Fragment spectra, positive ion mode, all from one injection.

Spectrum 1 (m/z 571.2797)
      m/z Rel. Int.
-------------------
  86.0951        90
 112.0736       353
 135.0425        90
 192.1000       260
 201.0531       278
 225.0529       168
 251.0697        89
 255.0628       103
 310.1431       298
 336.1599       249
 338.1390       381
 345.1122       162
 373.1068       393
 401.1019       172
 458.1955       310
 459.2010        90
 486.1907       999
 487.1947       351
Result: Ion formula C34H39N2O6+; adduct and structure open. (p = 0.99). RT = 338 s.
Fragment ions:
- 401.1019 C24H17O6+
- 373.1068 C23H17O5+
- 345.1122 C22H17O4+
- 255.0628 C15H11O4+
- 251.0697 C16H11O3+
- 225.0529 C14H9O3+
- 201.0531 C12H9O3+
- 192.1000 C11H14NO2+
- 135.0425 C8H7O2+
- 112.0736 C6H10NO+
- 86.0951 C5H12N+

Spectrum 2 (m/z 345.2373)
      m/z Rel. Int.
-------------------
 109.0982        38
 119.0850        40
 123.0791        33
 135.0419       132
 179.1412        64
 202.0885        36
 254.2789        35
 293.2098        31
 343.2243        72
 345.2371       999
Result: Best ion formula, uncertain: C20H34NaO3+. Another ion of the same compound would help confirm this. (p = 0.75). RT = 363 s.
Fragment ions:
- 345.2371 precursor
- 293.2098 C18H29O3+ loss of C2H5Na
- 179.1412 C12H19O+
- 123.0791 C8H11O+
- 119.0850 C9H11+

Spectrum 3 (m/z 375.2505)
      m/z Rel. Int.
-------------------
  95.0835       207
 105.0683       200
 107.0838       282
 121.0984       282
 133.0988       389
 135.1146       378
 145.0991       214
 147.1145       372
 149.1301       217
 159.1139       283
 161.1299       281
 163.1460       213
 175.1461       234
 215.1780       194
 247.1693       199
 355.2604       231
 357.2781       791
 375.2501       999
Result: Best ion formula, uncertain: C23H35O4+. (p = 0.78). RT = 320 s.
Fragment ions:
- 375.2501 precursor
- 247.1693 C16H23O2+
- 215.1780 C16H23+
- 175.1461 C13H19+
- 163.1460 C12H19+
- 161.1299 C12H17+
- 159.1139 C12H15+
- 149.1301 C11H17+
- 147.1145 C11H15+
- 145.0991 C11H13+
- 135.1146 C10H15+
- 133.0988 C10H13+
- 121.0984 C9H13+
- 107.0838 C8H11+
- 105.0683 C8H9+
- 95.0835 C7H11+

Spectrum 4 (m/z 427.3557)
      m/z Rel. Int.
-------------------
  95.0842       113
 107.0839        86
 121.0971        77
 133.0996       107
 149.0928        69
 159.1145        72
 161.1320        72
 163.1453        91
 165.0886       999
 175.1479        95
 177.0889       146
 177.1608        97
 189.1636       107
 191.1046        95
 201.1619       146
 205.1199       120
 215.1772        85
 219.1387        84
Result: Best ion formula, uncertain: C29H47O2+. (p = 0.75). RT = 409 s.
Fragment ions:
- 215.1772 C16H23+
- 205.1199 C13H17O2+
- 201.1619 C15H21+
- 191.1046 C12H15O2+
- 189.1636 C14H21+
- 177.1608 C13H21+
- 177.0889 C11H13O2+
- 175.1479 C13H19+
- 165.0886 C10H13O2+
- 163.1453 C12H19+
- 161.1320 C12H17+
- 159.1145 C12H15+
- 133.0996 C10H13+
- 107.0839 C8H11+
- 95.0842 C7H11+
Possible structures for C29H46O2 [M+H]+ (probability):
- CC(C)=CCCC(C)=CCCC(C)CCCC1(C)CCc2c(C)c(O)c(C)c(C)c2O1 (0.43)
- CC(C)=CCCC(C)=CCCC(C)=CCCC(C)CCc1c(C)c(O)c(C)c(C)c1O (0.04)
- something else (0.53)

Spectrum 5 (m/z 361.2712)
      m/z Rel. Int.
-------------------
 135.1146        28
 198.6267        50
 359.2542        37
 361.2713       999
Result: Ion formula C21H38NaO3+; adduct and structure open. Another ion of the same compound would help confirm this. RT = 377 s

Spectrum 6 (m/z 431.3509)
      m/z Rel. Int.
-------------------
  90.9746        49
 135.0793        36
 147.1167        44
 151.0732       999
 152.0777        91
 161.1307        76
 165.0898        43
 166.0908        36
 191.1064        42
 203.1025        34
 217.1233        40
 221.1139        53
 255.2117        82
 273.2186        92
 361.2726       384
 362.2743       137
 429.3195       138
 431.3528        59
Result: Best ion formula, uncertain: C28H47O3+. (p = 0.66). RT = 378 s.
Fragment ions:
- 361.2726 C23H37O3+ loss of C5H10
- 273.2186 C19H29O+
- 221.1139 C13H17O3+
- 191.1064 C12H15O2+
- 165.0898 C10H13O2+
- 161.1307 C12H17+
- 151.0732 C9H11O2+
- 147.1167 C11H15+
Possible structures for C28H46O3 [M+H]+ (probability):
- Cc1c(O)cc2c(c1C)OC(C)(CCCC(C)CCCC(C)CCCC(C)C)CC2=O (0.08)
- Cc1c(O)cc2c(c1C)OC(C)(CCCC(C)CCCC(C)CCC1OC1(C)C)CC2 (in silico) (0.07)
- something else (0.85)

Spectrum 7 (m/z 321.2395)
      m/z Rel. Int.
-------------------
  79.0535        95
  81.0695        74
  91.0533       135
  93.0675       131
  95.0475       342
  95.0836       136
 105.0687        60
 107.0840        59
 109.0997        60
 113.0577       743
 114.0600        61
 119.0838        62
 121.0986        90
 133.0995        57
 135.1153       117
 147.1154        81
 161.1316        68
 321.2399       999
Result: [M+Na]+ of C18H34O3; best candidate, uncertain: 10-Oxooctadecanoic acid, CCCCCCCCC(=O)CCCCCCCCC(=O)O. Another ion of the same compound would help confirm this. (p = 0.59). RT = 369 s.
Fragment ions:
- 321.2399 precursor
- 161.1316 C12H17+
- 147.1154 C11H15+
- 135.1153 C10H15+
- 133.0995 C10H13+
- 119.0838 C9H11+
- 109.0997 C8H13+
- 107.0840 C8H11+
- 105.0687 C8H9+
- 95.0475 C6H7O+
- 91.0533 C7H7+
- 81.0695 C6H9+
- 79.0535 C6H7+

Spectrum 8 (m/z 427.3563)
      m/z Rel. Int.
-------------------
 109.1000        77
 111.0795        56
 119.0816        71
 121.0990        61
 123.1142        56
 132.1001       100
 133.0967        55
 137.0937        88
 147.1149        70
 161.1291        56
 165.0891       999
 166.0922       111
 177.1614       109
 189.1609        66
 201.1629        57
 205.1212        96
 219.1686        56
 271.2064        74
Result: Best ion formula, uncertain: C29H47O2+. Likely class: Prenol lipids. (p = 0.75). RT = 368 s.
Fragment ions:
- 205.1212 C13H17O2+
- 201.1629 C15H21+
- 189.1609 C14H21+
- 177.1614 C13H21+
- 165.0891 C10H13O2+
- 161.1291 C12H17+
- 147.1149 C11H15+
- 137.0937 C9H13O+
- 123.1142 C9H15+
- 121.0990 C9H13+
- 111.0795 C7H11O+
- 109.1000 C8H13+
Possible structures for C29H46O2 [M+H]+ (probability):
- CC(C)=CCCC(C)=CCCC(C)CCCC1(C)CCc2c(C)c(O)c(C)c(C)c2O1 (0.27)
- CC(C)=CCCC(C)=CCCC(C)=CCCC(C)CCc1c(C)c(O)c(C)c(C)c1O (0.04)
- something else (0.69)

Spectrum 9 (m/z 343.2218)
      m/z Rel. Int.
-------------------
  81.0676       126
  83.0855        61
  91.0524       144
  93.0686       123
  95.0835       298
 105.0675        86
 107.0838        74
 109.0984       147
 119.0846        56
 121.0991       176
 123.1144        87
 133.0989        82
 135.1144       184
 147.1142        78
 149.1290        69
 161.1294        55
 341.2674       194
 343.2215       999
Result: Low-mass fragments fit 119.0846 C9H11+, 83.0855 C6H11+. RT = 374 s

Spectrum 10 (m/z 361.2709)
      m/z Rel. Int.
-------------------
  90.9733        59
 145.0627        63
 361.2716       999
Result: Ion formula C21H38NaO3+; adduct and structure open. Another ion of the same compound would help confirm this. RT = 376 s

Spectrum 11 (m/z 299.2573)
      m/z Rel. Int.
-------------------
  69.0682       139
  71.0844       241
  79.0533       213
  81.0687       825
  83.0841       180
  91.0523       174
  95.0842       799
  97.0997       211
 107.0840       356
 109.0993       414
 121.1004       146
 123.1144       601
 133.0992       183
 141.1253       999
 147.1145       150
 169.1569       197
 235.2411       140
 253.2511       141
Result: [M+H]+ of C18H34O3; best candidate, uncertain: 10-Oxooctadecanoic acid, CCCCCCCCC(=O)CCCCCCCCC(=O)O. Likely class: Fatty Acyls. (p = 0.65). RT = 369 s.
Fragment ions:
- 253.2511 C17H33O+ loss of CH2O2
- 235.2411 C17H31+ loss of CH2O2 + H2O
- 169.1569 C11H21O+
- 147.1145 C11H15+
- 141.1253 C9H17O+
- 133.0992 C10H13+
- 123.1144 C9H15+
- 121.1004 C9H13+
- 109.0993 C8H13+
- 107.0840 C8H11+
- 97.0997 C7H13+
- 95.0842 C7H11+
- 91.0523 C7H7+
- 83.0841 C6H11+
- 81.0687 C6H9+
- 79.0533 C6H7+
- 71.0844 C5H11+
- 69.0682 C5H9+
Possible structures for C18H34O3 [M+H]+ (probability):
- 10-Oxooctadecanoic acid, CCCCCCCCC(=O)CCCCCCCCC(=O)O (0.65)
- something else (0.35)

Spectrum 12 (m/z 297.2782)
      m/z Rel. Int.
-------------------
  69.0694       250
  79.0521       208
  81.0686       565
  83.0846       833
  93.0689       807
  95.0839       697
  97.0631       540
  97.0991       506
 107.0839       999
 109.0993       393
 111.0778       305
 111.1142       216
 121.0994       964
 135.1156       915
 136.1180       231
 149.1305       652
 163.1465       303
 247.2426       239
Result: Tentatively the lipid FA 18:1 methyl ester (C19H36O2, [M+H]+). (p = 0.50). RT = 404 s.
Fragment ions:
- 163.1465 C12H19+
- 149.1305 C11H17+
- 135.1156 C10H15+
- 121.0994 C9H13+
- 111.1142 C8H15+
- 111.0778 C7H11O+
- 109.0993 C8H13+
- 107.0839 C8H11+
- 97.0991 C7H13+
- 97.0631 C6H9O+
- 95.0839 C7H11+
- 93.0689 C7H9+
- 83.0846 C6H11+
- 81.0686 C6H9+
- 79.0521 C6H7+
- 69.0694 C5H9+

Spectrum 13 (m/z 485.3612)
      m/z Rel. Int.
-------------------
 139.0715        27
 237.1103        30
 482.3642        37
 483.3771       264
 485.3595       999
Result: Ion formula C29H50NaO4+; adduct and structure open. Another ion of the same compound would help confirm this. RT = 412 s

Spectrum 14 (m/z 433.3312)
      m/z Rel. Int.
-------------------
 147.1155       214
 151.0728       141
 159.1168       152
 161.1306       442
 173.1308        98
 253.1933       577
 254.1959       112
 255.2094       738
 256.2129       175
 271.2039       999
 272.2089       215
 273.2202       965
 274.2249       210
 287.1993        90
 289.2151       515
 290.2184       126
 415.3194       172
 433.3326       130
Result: Likely formula C27H44O4 ([M+H]+, ion C27H45O4+). (p = 0.84). RT = 354 s.
Fragment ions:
- 415.3194 C27H43O3+ loss of H2O
- 289.2151 C19H29O2+
- 287.1993 C19H27O2+
- 273.2202 C19H29O+
- 271.2039 C19H27O+
- 255.2094 C19H27+
- 173.1308 C13H17+
- 161.1306 C12H17+
- 159.1168 C12H15+
- 151.0728 C9H11O2+
- 147.1155 C11H15+

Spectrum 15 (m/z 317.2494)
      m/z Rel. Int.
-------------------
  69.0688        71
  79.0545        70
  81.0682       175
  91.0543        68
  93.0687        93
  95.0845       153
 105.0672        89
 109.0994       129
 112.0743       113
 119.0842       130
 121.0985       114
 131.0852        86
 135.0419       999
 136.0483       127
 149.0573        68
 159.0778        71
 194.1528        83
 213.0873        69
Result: Best ion formula, uncertain: C21H33O2+. A better scan would help confirm this. (p = 0.82). RT = 317 s.
Fragment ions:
- 159.0778 C11H11O+
- 149.0573 C9H9O2+
- 135.0419 C8H7O2+
- 131.0852 C10H11+
- 121.0985 C9H13+
- 119.0842 C9H11+
- 109.0994 C8H13+
- 105.0672 C8H9+
- 95.0845 C7H11+
- 93.0687 C7H9+
- 91.0543 C7H7+
- 81.0682 C6H9+
- 79.0545 C6H7+
- 69.0688 C5H9+

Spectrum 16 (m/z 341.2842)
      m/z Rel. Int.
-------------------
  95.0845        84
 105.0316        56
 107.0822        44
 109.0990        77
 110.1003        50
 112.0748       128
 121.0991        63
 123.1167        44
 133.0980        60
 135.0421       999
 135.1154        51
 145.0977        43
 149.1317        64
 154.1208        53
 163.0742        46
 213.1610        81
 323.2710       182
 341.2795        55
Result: Ion formula C24H37O+; adduct and structure open. A better scan would help confirm this. Some main peaks are unassigned, so the spectrum may be mixed. RT = 350 s

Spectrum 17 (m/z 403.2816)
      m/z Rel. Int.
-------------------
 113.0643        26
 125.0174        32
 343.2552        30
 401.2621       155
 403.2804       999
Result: Best ion formula, uncertain: C23H40NaO4+. A better scan would help confirm this. RT = 402 s

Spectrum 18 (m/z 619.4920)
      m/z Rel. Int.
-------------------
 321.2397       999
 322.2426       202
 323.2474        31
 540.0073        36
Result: Best ion formula, uncertain: C36H68NaO6+. A better scan would help confirm this. (p = 0.79). RT = 374 s

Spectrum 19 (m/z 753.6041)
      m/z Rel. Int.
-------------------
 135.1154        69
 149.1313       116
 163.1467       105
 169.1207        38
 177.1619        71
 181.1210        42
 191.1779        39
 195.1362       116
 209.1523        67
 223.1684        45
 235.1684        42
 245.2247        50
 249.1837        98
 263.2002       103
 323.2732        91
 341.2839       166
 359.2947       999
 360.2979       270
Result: Ion formula C48H81O6+; adduct and structure open. RT = 351 s

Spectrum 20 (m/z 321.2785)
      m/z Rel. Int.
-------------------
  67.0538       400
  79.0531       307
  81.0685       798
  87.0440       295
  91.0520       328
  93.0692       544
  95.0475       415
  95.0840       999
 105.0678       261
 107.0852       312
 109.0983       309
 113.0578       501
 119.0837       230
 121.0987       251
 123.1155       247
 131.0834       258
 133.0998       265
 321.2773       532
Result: Likely formula C21H36O2 ([M+H]+, ion C21H37O2+). (p = 0.71). RT = 385 s.
Fragment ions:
- 321.2773 precursor
- 133.0998 C10H13+
- 131.0834 C10H11+
- 123.1155 C9H15+
- 121.0987 C9H13+
- 119.0837 C9H11+
- 113.0578 C6H9O2+
- 107.0852 C8H11+
- 105.0678 C8H9+
- 95.0840 C7H11+
- 95.0475 C6H7O+
- 93.0692 C7H9+
- 91.0520 C7H7+
- 87.0440 C4H7O2+
- 81.0685 C6H9+
- 79.0531 C6H7+
- 67.0538 C5H7+

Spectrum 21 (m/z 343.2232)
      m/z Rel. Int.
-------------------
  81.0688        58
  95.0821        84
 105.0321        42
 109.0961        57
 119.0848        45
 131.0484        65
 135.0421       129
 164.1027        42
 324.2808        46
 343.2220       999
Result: Best ion formula, uncertain: C22H31O3+. A better scan would help confirm this. (p = 0.67). RT = 341 s.
Fragment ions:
- 343.2220 precursor
- 135.0421 C8H7O2+
- 131.0484 C9H7O+
- 119.0848 C9H11+
- 105.0321 C7H5O+
- 81.0688 C6H9+

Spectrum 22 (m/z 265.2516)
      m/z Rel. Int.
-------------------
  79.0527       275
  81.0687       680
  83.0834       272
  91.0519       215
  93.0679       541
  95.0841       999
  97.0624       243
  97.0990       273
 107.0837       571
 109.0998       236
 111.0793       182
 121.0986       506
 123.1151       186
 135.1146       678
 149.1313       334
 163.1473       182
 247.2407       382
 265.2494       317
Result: Ion formula C18H33O+; adduct and structure open. A better scan would help confirm this. (p = 0.97). RT = 359 s.
Fragment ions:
- 265.2494 precursor
- 247.2407 C18H31+ loss of H2O
- 163.1473 C12H19+
- 149.1313 C11H17+
- 135.1146 C10H15+
- 123.1151 C9H15+
- 121.0986 C9H13+
- 111.0793 C7H11O+
- 109.0998 C8H13+
- 107.0837 C8H11+
- 97.0990 C7H13+
- 97.0624 C6H9O+
- 95.0841 C7H11+
- 93.0679 C7H9+
- 91.0519 C7H7+
- 83.0834 C6H11+
- 81.0687 C6H9+
- 79.0527 C6H7+

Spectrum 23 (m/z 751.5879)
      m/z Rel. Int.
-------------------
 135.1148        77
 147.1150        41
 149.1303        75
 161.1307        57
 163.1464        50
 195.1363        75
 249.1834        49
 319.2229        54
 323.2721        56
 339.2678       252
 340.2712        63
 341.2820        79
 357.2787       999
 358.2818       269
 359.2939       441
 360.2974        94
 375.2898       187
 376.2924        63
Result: Tentatively CC(CCC(=O)O)C1CCC2C3CCC4CC(OC(=O)CCC(C)C5CCC6C7CCC8CC(O)CCC8(C)C7CC(O)C56C)CCC4(C)C3CCC12C or a related isomer (C48H78O6, [M+H]+). (p = 0.51). RT = 355 s.
Fragment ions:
- 359.2939 C24H39O2+
- 357.2787 C24H37O2+
- 341.2820 C24H37O+
- 339.2678 C24H35O+
- 323.2721 C24H35+
- 319.2229 C20H31O3+
- 249.1834 C16H25O2+
- 195.1363 C12H19O2+
- 163.1464 C12H19+
- 161.1307 C12H17+
- 149.1303 C11H17+
- 147.1150 C11H15+
- 135.1148 C10H15+
Possible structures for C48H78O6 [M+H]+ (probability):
- CC(CCC(=O)O)C1CCC2C3CCC4CC(OC(=O)CCC(C)C5CCC6C7CC(O)C8CC(O)CCC8(C)C7CCC56C)CCC4(C)C3CCC12C (0.12)
- CC(CCC(=O)OC1CCC2(C)C(CCC3C2CC(O)C2(C)C(C(C)CCC(=O)O)CCC32)C1)C1CCC2C3CCC4CC(O)CCC4(C)C3CCC12C (0.09)
- CC(CCC(=O)O)C1CCC2C3CCC4CC(OC(=O)CCC(C)C5CCC6C7CCC8CC(O)CCC8(C)C7CC(O)C56C)CCC4(C)C3CCC12C (0.08)
- CC(CCC(=O)OC1CCC2(C)C(C1)CC(O)C1C2CCC2(C)C(C(C)CCC(=O)O)CCC12)C1CCC2C3CCC4CC(O)CCC4(C)C3CCC12C (in silico) (0.06)
- CC(CCC(=O)O)C1CCC2C3CCC4CC(OC(=O)CCC(C)C5CCC6C7C(O)CC8CC(O)CCC8(C)C7CCC56C)CCC4(C)C3CCC12C (0.05)
- something else (0.60)

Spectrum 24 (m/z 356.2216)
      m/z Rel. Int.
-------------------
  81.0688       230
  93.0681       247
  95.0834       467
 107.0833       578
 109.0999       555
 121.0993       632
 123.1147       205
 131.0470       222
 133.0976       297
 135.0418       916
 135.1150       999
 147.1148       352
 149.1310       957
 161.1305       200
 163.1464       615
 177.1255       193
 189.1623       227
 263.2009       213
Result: Best ion formula, uncertain: C22H30NO3+. (p = 0.88). RT = 348 s.
Fragment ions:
- 189.1623 C14H21+
- 177.1255 C12H17O+
- 163.1464 C12H19+
- 161.1305 C12H17+
- 149.1310 C11H17+
- 147.1148 C11H15+
- 135.1150 C10H15+
- 135.0418 C8H7O2+
- 131.0470 C9H7O+
- 123.1147 C9H15+
- 121.0993 C9H13+
- 109.0999 C8H13+
- 107.0833 C8H11+
- 95.0834 C7H11+
- 93.0681 C7H9+
- 81.0688 C6H9+

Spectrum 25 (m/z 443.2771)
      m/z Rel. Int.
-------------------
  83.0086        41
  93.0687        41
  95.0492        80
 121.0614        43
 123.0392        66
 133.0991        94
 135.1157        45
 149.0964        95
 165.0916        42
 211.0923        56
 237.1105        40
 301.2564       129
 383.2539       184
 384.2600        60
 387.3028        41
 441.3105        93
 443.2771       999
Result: Likely formula C25H40O5 ([M+Na]+, ion C25H40NaO5+). A better scan would help confirm this. (p = 0.86). RT = 418 s.
Fragment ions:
- 443.2771 precursor
- 237.1105 C13H17O4+
- 135.1157 C10H15+
- 123.0392 C5H8NaO2+
- 121.0614 C6H10NaO+
- 95.0492 C6H7O+
- 93.0687 C7H9+
- 83.0086 C2H4NaO2+

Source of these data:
Species: Homo sapiens
Instrument: maXis
Preparation in this study: Fecal reference materials analysed by LC-QTOF (maXis) in positive polarity; blanks and pooled QC mix injected between sample batches.
Study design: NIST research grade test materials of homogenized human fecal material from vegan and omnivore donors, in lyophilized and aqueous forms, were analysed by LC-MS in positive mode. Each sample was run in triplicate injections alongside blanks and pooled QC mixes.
Method: positive polarity, maXis Q-TOF
Material: homogenized human fecal material
Title: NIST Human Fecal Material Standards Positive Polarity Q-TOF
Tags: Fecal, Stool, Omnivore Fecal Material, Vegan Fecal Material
